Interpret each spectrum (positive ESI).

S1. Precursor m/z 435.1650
major, over 10% | 167.0702 [C9H11O3+], 181.0494 [C9H9O4+], 187.0753 [C12H11O2+], 221.0807 [C12H13O4+], 233.0807 [C13H13O4+], 251.0911 [C13H15O5+ (loss of C9H12O4)], 263.0910 [C14H15O5+ (loss of C8H12O4)], 387.1432 [C21H23O7+ (loss of CH4O2)], 417.1540 [C22H25O8+ (loss of H2O)]
minor, up to 10% | 367.1166 [C21H19O6+ (loss of CH8O3)]
Result: Tentatively Ciwujiatone, COc1cc(C(=O)C2COC(c3cc(OC)c(O)c(OC)c3)C2CO)cc(OC)c1O or a related isomer (C22H26O9, [M+H]+). Confidence 0.52. It comes off at 4.4 min.
Candidates for C22H26O9 [M+H]+, with the chance of each: Ciwujiatone, COc1cc(C(=O)C2COC(c3cc(OC)c(O)c(OC)c3)C2CO)cc(OC)c1O (0.38); COc1cc(C2OCC3C2COC3(O)c2cc(OC)c(O)c(OC)c2)cc(OC)c1O (in silico) (0.03); not listed (0.59)

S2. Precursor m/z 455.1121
major, over 10% | 102.0553 [C4H8NO2+], 137.0233 [C7H5O3+], 319.0954 [C12H19N2O6S+ (loss of C7H4O3)], 336.0545 [C15H14NO6S+ (loss of C4H9NO3)], 455.1089 [C19H23N2O9S+ precursor]
minor, up to 10% | 168.0321, 182.0270 [C8H8NO2S+], 189.0244, 201.0220 [C8H9O4S+], 302.0699 [C12H16NO6S+ (loss of C7H7NO3)]
Result: Ion formula probably C19H23N2O9S+. Confidence 0.68. It comes off at 4.0 min.

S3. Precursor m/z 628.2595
major, over 10% | 137.0596 [C8H9O2+], 167.0707 [C9H11O3+], 187.0761 [C12H11O2+], 217.0860 [C13H13O3+], 321.1128 [C20H17O4+], 337.0303, 341.1401 [C20H21O5+], 353.1378, 371.1492 [C21H23O6+]
minor, up to 10% | 413.1588
Result: Ion C29H42NO14+, likely [M+NH4]+ of C29H38O14; structure open. Confidence 0.98. It comes off at 4.1 min.

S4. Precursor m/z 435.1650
major, over 10% | 167.0701 [C9H11O3+], 181.0493 [C9H9O4+], 221.0806 [C12H13O4+], 233.0805 [C13H13O4+], 263.0910 [C14H15O5+ (loss of C8H12O4)], 367.1176 [C21H19O6+ (loss of CH8O3)], 387.1442 [C21H23O7+ (loss of CH4O2)], 399.1416, 417.1531 [C22H25O8+ (loss of H2O)]
minor, up to 10% | 355.1182 [C20H19O6+ (loss of C2H8O3)]
Result: Tentatively Ciwujiatone, COc1cc(C(=O)C2COC(c3cc(OC)c(O)c(OC)c3)C2CO)cc(OC)c1O or a related isomer (C22H26O9, [M+H]+). Confidence 0.52. It comes off at 4.2 min.
Candidates for C22H26O9 [M+H]+, with the chance of each: Ciwujiatone, COc1cc(C(=O)C2COC(c3cc(OC)c(O)c(OC)c3)C2CO)cc(OC)c1O (0.38); COc1cc(C2OCC3C2COC3(O)c2cc(OC)c(O)c(OC)c2)cc(OC)c1O (in silico) (0.03); not listed (0.59)

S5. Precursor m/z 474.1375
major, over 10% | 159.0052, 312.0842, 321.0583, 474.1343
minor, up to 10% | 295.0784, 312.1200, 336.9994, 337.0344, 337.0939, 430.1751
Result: Neutral losses: C6H10O5 to 312.0842. Tentative formulas, best first: C21H25NNaO10+ 0.62. Top candidate: [M+Na]+ of C21H25NO10. Under C21H25NNaO10+: main product ions: 337.0939 C16H17O8+, 321.0583 C13H14NaO8+, 312.1200 C16H19NNaO4+, 312.0842 C15H15NNaO5+, 295.0784 C12H16NaO7+, 159.0052 C7H4NaO3+. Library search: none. It comes off at 4.0 min.

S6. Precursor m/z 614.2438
major, over 10% | 167.0702 [C9H11O3+], 181.0491 [C9H9O4+], 221.0802 [C12H13O4+], 233.0807 [C13H13O4+], 235.0965 [C13H15O4+], 251.0912 [C13H15O5+], 263.0907 [C14H15O5+], 387.1420, 399.1440, 417.1543 [C22H25O8+ (loss of C6H15NO6)]
Result: Tentatively COc1cc(C(=O)C2COC(c3cc(OC)c(OC4OC(CO)C(O)C(O)C4O)c(OC)c3)C2CO)cc(OC)c1O or a related isomer (C28H36O14, [M+NH4]+). Confidence 0.51. It comes off at 4.3 min.

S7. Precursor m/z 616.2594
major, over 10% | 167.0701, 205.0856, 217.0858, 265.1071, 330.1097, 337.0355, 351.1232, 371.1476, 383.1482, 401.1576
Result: Ion C28H42NO14+, likely [M+NH4]+ of C28H38O14; structure open. Much of the strong signal is not assigned to this ion. It comes off at 4.0 min.

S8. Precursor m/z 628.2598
major, over 10% | 137.0596 [C8H9O2+], 167.0700 [C9H11O3+], 217.0852 [C13H13O3+], 247.0963 [C14H15O4+], 321.1116 [C20H17O4+], 337.0538, 341.1369 [C20H21O5+], 353.1377, 371.1495 [C21H23O6+], 413.1562
Result: Ion C29H42NO14+, likely [M+NH4]+ of C29H38O14; structure open. Class: Lignan glycosides. Confidence 0.97. It comes off at 4.1 min.

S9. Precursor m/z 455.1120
major, over 10% | 137.0232 [C7H5O3+], 319.0954 [C12H19N2O6S+ (loss of C7H4O3)], 336.0532 [C15H14NO6S+ (loss of C4H9NO3)], 455.1113 [C19H23N2O9S+ precursor]
minor, up to 10% | 102.0552 [C4H8NO2+], 168.0323, 182.0268 [C8H8NO2S+], 201.0215 [C8H9O4S+], 302.0688 [C12H16NO6S+ (loss of C7H7NO3)], 318.0426
Result: Ion formula probably C19H23N2O9S+. Confidence 0.68. It comes off at 3.9 min.

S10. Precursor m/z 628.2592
major, over 10% | 137.0597 [C8H9O2+], 167.0700 [C9H11O3+], 217.0860 [C13H13O3+], 321.1120 [C20H17O4+], 337.0450 [C14H11NO9+•], 341.1376 [C20H21O5+], 353.1377, 371.1489 [C21H23O6+], 413.1603
minor, up to 10% | 247.0964 [C14H15O4+]
Result: Ion C29H42NO14+, likely [M+NH4]+ of C29H38O14; structure open. Confidence 0.98. It comes off at 4.2 min.

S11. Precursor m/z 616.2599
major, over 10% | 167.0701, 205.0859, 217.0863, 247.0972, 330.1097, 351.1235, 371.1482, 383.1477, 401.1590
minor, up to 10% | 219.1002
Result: Ion C28H42NO14+, likely [M+NH4]+ of C28H38O14; structure open. Much of the strong signal is not assigned to this ion. It comes off at 3.9 min.

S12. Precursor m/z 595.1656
major, over 10% | 329.0645 [C17H13O7+], 413.0859 [C21H17O9+ (loss of C6H14O6)], 431.0949, 449.1076 [C21H21O11+ (loss of C6H10O4)], 595.1660 [C27H31O15+ precursor]
minor, up to 10% | 80.8704, 233.8032, 287.0567 [C15H11O6+], 383.0750 [C20H15O8+], 433.1111 [C21H21O10+ (loss of C6H10O5)]
Result: Ion formula C27H31O15+; adduct and structure open. This scan alone may not settle the call. Confidence 0.97. It comes off at 3.9 min.

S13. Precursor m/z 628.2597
major, over 10% | 137.0596 [C8H9O2+], 167.0701 [C9H11O3+], 187.0752 [C12H11O2+], 217.0859 [C13H13O3+], 247.0960 [C14H15O4+], 321.1118 [C20H17O4+], 341.1378 [C20H21O5+], 353.1378, 371.1485 [C21H23O6+]
minor, up to 10% | 413.1597
Result: Ion C29H42NO14+, likely [M+NH4]+ of C29H38O14; structure open. Confidence 0.99. It comes off at 4.3 min.

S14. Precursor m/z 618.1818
major, over 10% | 137.0596 [C8H9O2+], 154.0862 [C8H12NO2+], 315.0500 [C16H11O7+], 327.0496 [C17H11O7+], 341.0655 [C18H13O7+], 345.0602 [C17H13O8+], 369.0602 [C19H13O8+], 381.0608 [C20H13O8+], 393.0598 [C21H13O8+], 411.0719 [C21H15O9+]
Result: Ion formula probably C29H32NO14+. This ion alone may not settle the call. Confidence 0.58. It comes off at 4.0 min.

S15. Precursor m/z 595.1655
major, over 10% | 329.0652 [C17H13O7+], 413.0872 [C21H17O9+ (loss of C6H14O6)], 431.0973 [C21H19O10+ (loss of C6H12O5)], 449.1078 [C21H21O11+ (loss of C6H10O4)], 595.1655 [C27H31O15+ precursor]
minor, up to 10% | 137.0995, 271.7883, 299.0565 [C16H11O6+], 383.0753 [C20H15O8+], 499.3522
Result: Ion formula C27H31O15+; adduct and structure open. This scan alone may not settle the call. Confidence 0.98. It comes off at 3.9 min.

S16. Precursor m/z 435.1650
major, over 10% | 167.0702 [C9H11O3+], 181.0493 [C9H9O4+], 221.0803 [C12H13O4+], 233.0806 [C13H13O4+], 251.0906 [C13H15O5+ (loss of C9H12O4)], 263.0914 [C14H15O5+ (loss of C8H12O4)], 387.1442 [C21H23O7+ (loss of CH4O2)], 417.1541 [C22H25O8+ (loss of H2O)]
minor, up to 10% | 187.0749 [C12H11O2+], 399.1430 [C22H23O7+ (loss of 2 H2O)]
Result: Tentatively Ciwujiatone, COc1cc(C(=O)C2COC(c3cc(OC)c(O)c(OC)c3)C2CO)cc(OC)c1O or a related isomer (C22H26O9, [M+H]+). Confidence 0.52. It comes off at 4.3 min.
Candidates for C22H26O9 [M+H]+, with the chance of each: Ciwujiatone, COc1cc(C(=O)C2COC(c3cc(OC)c(O)c(OC)c3)C2CO)cc(OC)c1O (0.38); COc1cc(C2OCC3C2COC3(O)c2cc(OC)c(O)c(OC)c2)cc(OC)c1O (in silico) (0.03); not listed (0.59)

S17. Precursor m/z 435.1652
major, over 10% | 167.0702 [C9H11O3+], 181.0493 [C9H9O4+], 187.0756 [C12H11O2+], 221.0808 [C12H13O4+], 233.0807 [C13H13O4+], 251.0918 [C13H15O5+ (loss of C9H12O4)], 263.0903 [C14H15O5+ (loss of C8H12O4)], 387.1452 [C21H23O7+ (loss of CH4O2)], 417.1536 [C22H25O8+ (loss of H2O)]
minor, up to 10% | 219.1022 [C13H15O3+]
Result: Tentatively Ciwujiatone, COc1cc(C(=O)C2COC(c3cc(OC)c(O)c(OC)c3)C2CO)cc(OC)c1O or a related isomer (C22H26O9, [M+H]+). Class: Furanoid lignans. Confidence 0.52. It comes off at 4.2 min.
Candidates for C22H26O9 [M+H]+, with the chance of each: Ciwujiatone, COc1cc(C(=O)C2COC(c3cc(OC)c(O)c(OC)c3)C2CO)cc(OC)c1O (0.37); COc1cc(C2OCC3C2COC3(O)c2cc(OC)c(O)c(OC)c2)cc(OC)c1O (in silico) (0.03); not listed (0.60)

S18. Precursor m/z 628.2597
major, over 10% | 137.0596 [C8H9O2+], 167.0701 [C9H11O3+], 187.0746 [C12H11O2+], 217.0861 [C13H13O3+], 321.1119 [C20H17O4+], 341.1383 [C20H21O5+], 353.1380, 371.1483 [C21H23O6+], 413.1594
minor, up to 10% | 309.1115 [C19H17O4+]
Result: Ion C29H42NO14+, likely [M+NH4]+ of C29H38O14; structure open. Confidence 0.99. It comes off at 4.3 min.

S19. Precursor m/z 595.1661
major, over 10% | 329.0641, 413.0872 [C21H17O9+ (loss of C6H14O6)], 431.0983 [C21H19O10+ (loss of C6H12O5)], 449.1071 [C21H21O11+ (loss of C6H10O4)], 595.1696 [C27H31O15+ precursor]
minor, up to 10% | 116.9406, 125.8515, 308.0811, 353.0632, 395.0777
Result: Ion formula C27H31O15+; adduct and structure open. This scan alone may not settle the call. Confidence 0.98. It comes off at 3.9 min.

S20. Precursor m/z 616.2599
major, over 10% | 167.0701 [C9H11O3+], 205.0857 [C12H13O3+], 217.0856 [C13H13O3+], 247.0963 [C14H15O4+], 265.1068 [C14H17O5+], 330.1090 [C18H18O6+•], 351.1227, 371.1479, 383.1485, 401.1586
Result: Ion C28H42NO14+, likely [M+NH4]+ of C28H38O14; structure open. Confidence 0.99. It comes off at 3.9 min.

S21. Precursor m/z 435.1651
major, over 10% | 167.0702 [C9H11O3+], 181.0495 [C9H9O4+], 187.0751 [C12H11O2+], 221.0806 [C12H13O4+], 233.0805 [C13H13O4+], 263.0919 [C14H15O5+ (loss of C8H12O4)], 387.1437 [C21H23O7+ (loss of CH4O2)], 417.1534 [C22H25O8+ (loss of H2O)]
minor, up to 10% | 235.0966 [C13H15O4+], 355.1168 [C20H19O6+ (loss of C2H8O3)]
Result: Tentatively Ciwujiatone, COc1cc(C(=O)C2COC(c3cc(OC)c(O)c(OC)c3)C2CO)cc(OC)c1O or a related isomer (C22H26O9, [M+H]+). Class: Furanoid lignans. Confidence 0.52. It comes off at 4.3 min.
Candidates for C22H26O9 [M+H]+, with the chance of each: Ciwujiatone, COc1cc(C(=O)C2COC(c3cc(OC)c(O)c(OC)c3)C2CO)cc(OC)c1O (0.37); COc1cc(C2OCC3C2COC3(O)c2cc(OC)c(O)c(OC)c2)cc(OC)c1O (in silico) (0.03); not listed (0.60)

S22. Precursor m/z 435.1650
major, over 10% | 167.0701 [C9H11O3+], 181.0492 [C9H9O4+], 219.1014 [C13H15O3+], 221.0801 [C12H13O4+], 233.0805 [C13H13O4+], 251.0916 [C13H15O5+ (loss of C9H12O4)], 263.0911 [C14H15O5+ (loss of C8H12O4)], 387.1444 [C21H23O7+ (loss of CH4O2)], 399.1438 [C22H23O7+ (loss of 2 H2O)], 417.1529 [C22H25O8+ (loss of H2O)]
Result: Tentatively Ciwujiatone, COc1cc(C(=O)C2COC(c3cc(OC)c(O)c(OC)c3)C2CO)cc(OC)c1O or a related isomer (C22H26O9, [M+H]+). Class: Furanoid lignans. Confidence 0.52. It comes off at 4.2 min.
Candidates for C22H26O9 [M+H]+, with the chance of each: Ciwujiatone, COc1cc(C(=O)C2COC(c3cc(OC)c(O)c(OC)c3)C2CO)cc(OC)c1O (0.37); COc1cc(C2OCC3C2COC3(O)c2cc(OC)c(O)c(OC)c2)cc(OC)c1O (in silico) (0.03); not listed (0.60)

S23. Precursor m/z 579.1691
major, over 10% | 167.0701 [C9H11O3+], 181.0493 [C9H9O4+], 233.0806 [C13H13O4+], 313.0704 [C17H13O6+], 387.1433 [C21H23O7+ (loss of C6H8O7)], 397.0909 [C21H17O8+ (loss of C6H14O6)], 415.1018 [C21H19O9+ (loss of C6H12O5)], 417.1539 [C22H25O8+ (loss of C5H6O6)], 433.1125 [C21H21O10+ (loss of C6H10O4)]
minor, up to 10% | 235.0963 [C13H15O4+]
Result: Tentatively Vitexin-2''-O-rhamnoside, CC1OC(OC2C(c3c(O)cc(O)c4c(=O)cc(-c5ccc(O)cc5)oc34)OC(CO)C(O)C2O)C(O)C(O)C1O or a related isomer (C27H30O14, [M+H]+). Class: Flavonoids. Confidence 0.52. It comes off at 4.3 min.
Candidates for C27H30O14 [M+H]+, with the chance of each: Vitexin-2''-O-rhamnoside, CC1OC(OC2C(c3c(O)cc(O)c4c(=O)cc(-c5ccc(O)cc5)oc34)OC(CO)C(O)C2O)C(O)C(O)C1O (0.17); not listed (0.83)

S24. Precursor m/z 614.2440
major, over 10% | 167.0701 [C9H11O3+], 181.0494 [C9H9O4+], 221.0804 [C12H13O4+], 233.0806 [C13H13O4+], 235.0962 [C13H15O4+], 251.0911 [C13H15O5+], 263.0910 [C14H15O5+], 387.1427 [C21H23O7+], 399.1418, 417.1538 [C22H25O8+ (loss of C6H15NO6)]
Result: Tentatively COc1cc(C(=O)C2COC(c3cc(OC)c(OC4OC(CO)C(O)C(O)C4O)c(OC)c3)C2CO)cc(OC)c1O or a related isomer (C28H36O14, [M+NH4]+). Class: Lignan glycosides. Confidence 0.52. It comes off at 4.3 min.

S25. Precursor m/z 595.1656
major, over 10% | 329.0638, 337.0180 [C14H9O10+], 413.0853 [C21H17O9+ (loss of C6H14O6)], 431.0956 [C21H19O10+ (loss of C6H12O5)], 449.1075 [C21H21O11+ (loss of C6H10O4)], 595.1678 [C27H31O15+ precursor]
minor, up to 10% | 313.0689, 352.2077, 395.0731, 556.0601
Result: Ion formula C27H31O15+; adduct and structure open. This scan alone may not settle the call. Confidence 0.98. It comes off at 4.0 min.

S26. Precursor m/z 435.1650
major, over 10% | 167.0702 [C9H11O3+], 181.0494 [C9H9O4+], 187.0752 [C12H11O2+], 221.0806 [C12H13O4+], 233.0804 [C13H13O4+], 251.0906 [C13H15O5+ (loss of C9H12O4)], 263.0917 [C14H15O5+ (loss of C8H12O4)], 355.1185 [C20H19O6+ (loss of C2H8O3)], 387.1437 [C21H23O7+ (loss of CH4O2)], 417.1542 [C22H25O8+ (loss of H2O)]
Result: Tentatively Ciwujiatone, COc1cc(C(=O)C2COC(c3cc(OC)c(O)c(OC)c3)C2CO)cc(OC)c1O or a related isomer (C22H26O9, [M+H]+). Class: Furanoid lignans. Confidence 0.52. It comes off at 4.2 min.
Candidates for C22H26O9 [M+H]+, with the chance of each: Ciwujiatone, COc1cc(C(=O)C2COC(c3cc(OC)c(O)c(OC)c3)C2CO)cc(OC)c1O (0.37); COc1cc(C2OCC3C2COC3(O)c2cc(OC)c(O)c(OC)c2)cc(OC)c1O (in silico) (0.03); not listed (0.60)

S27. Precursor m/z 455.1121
major, over 10% | 137.0233 [C7H5O3+], 319.0955 [C12H19N2O6S+ (loss of C7H4O3)], 336.0530 [C15H14NO6S+ (loss of C4H9NO3)], 455.1099 [C19H23N2O9S+ precursor]
minor, up to 10% | 102.0552 [C4H8NO2+], 168.0324, 182.0263 [C8H8NO2S+], 201.0216 [C8H9O4S+], 302.0689 [C12H16NO6S+ (loss of C7H7NO3)], 318.0435
Result: Ion formula probably C19H23N2O9S+. Confidence 0.68. It comes off at 4.0 min.

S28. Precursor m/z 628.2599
major, over 10% | 137.0597 [C8H9O2+], 167.0702 [C9H11O3+], 187.0758 [C12H11O2+], 217.0858 [C13H13O3+], 247.0957 [C14H15O4+], 321.1106, 341.1393 [C20H21O5+], 353.1375, 371.1491 [C21H23O6+]
minor, up to 10% | 413.1614
Result: Ion C29H42NO14+, likely [M+NH4]+ of C29H38O14; structure open. This scan alone may not settle the call. Confidence 0.72. It comes off at 4.2 min.

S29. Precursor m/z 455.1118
major, over 10% | 137.0233 [C7H5O3+], 319.0955 [C12H19N2O6S+ (loss of C7H4O3)], 336.0536 [C15H14NO6S+ (loss of C4H9NO3)], 455.1112 [C19H23N2O9S+ precursor]
minor, up to 10% | 102.0553 [C4H8NO2+], 168.0325, 182.0270 [C8H8NO2S+], 201.0214 [C8H9O4S+], 302.0689 [C12H16NO6S+ (loss of C7H7NO3)], 318.0421
Result: Ion formula probably C19H23N2O9S+. Confidence 0.68. It comes off at 4.0 min.

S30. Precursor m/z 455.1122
major, over 10% | 137.0232 [C7H5O3+], 319.0956 [C12H19N2O6S+ (loss of C7H4O3)], 336.0530 [C15H14NO6S+ (loss of C4H9NO3)], 455.1115 [C19H23N2O9S+ precursor]
minor, up to 10% | 102.0553 [C4H8NO2+], 182.0268 [C8H8NO2S+], 201.0212 [C8H9O4S+], 302.0693 [C12H16NO6S+ (loss of C7H7NO3)], 318.0428, 345.0742
Result: Ion formula probably C19H23N2O9S+. Confidence 0.68. It comes off at 3.9 min.

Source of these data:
Sample origin: Peperomia obtusifolia
MS platform: Orbitrap Fusion
Sample: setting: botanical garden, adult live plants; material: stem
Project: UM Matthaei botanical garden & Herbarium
